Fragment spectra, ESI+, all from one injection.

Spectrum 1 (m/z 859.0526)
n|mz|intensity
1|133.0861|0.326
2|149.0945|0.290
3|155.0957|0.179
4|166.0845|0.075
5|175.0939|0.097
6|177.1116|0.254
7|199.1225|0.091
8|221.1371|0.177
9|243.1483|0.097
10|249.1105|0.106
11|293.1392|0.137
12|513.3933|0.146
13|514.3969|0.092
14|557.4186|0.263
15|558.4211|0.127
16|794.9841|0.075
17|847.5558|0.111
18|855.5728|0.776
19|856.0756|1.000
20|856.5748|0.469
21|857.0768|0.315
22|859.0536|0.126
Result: No confident match or formula. RT 755 s.

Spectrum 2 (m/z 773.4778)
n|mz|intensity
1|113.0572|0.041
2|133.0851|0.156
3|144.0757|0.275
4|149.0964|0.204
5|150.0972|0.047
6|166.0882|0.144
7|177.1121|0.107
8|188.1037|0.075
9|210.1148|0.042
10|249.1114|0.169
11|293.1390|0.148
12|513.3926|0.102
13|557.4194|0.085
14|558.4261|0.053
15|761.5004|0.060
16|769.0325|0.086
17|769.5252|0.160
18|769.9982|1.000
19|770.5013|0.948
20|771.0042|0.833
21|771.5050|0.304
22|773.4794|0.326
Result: Low-mass fragments fit 149.0964 C10H13O+, 144.0757 C5H10N3O2+. RT 753 s.

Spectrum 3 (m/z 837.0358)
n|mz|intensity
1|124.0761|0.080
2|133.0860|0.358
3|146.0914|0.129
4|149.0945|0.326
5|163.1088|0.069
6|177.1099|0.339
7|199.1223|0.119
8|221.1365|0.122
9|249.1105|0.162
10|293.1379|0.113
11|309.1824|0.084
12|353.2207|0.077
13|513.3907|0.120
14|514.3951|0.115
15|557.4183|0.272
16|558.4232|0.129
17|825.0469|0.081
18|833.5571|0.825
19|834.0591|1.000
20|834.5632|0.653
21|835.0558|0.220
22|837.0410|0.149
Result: No confident match or formula. RT 758 s.

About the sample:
Organism or sample type: Homo sapiens
MS platform: maXis
Study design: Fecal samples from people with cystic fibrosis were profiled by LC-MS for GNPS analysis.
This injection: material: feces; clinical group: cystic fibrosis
Project: CF Fecal study
Tags: cystic fibrosis, fecal
MassIVE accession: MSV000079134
